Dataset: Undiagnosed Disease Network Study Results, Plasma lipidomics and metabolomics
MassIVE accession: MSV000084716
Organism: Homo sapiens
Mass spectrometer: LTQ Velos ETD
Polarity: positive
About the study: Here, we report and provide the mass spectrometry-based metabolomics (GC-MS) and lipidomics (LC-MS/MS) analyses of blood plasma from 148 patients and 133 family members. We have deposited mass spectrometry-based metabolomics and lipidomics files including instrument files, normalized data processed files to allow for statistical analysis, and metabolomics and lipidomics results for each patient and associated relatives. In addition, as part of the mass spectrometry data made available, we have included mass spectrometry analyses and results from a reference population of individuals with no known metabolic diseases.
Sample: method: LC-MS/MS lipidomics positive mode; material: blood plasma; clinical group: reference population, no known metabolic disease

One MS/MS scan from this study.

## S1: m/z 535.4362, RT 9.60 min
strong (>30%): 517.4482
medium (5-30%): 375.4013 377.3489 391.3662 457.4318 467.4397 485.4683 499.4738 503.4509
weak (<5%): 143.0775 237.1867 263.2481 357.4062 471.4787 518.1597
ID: Tentative composition C33H59O5+. A better scan would help confirm this. Some main peaks are unassigned, so the spectrum may be mixed.
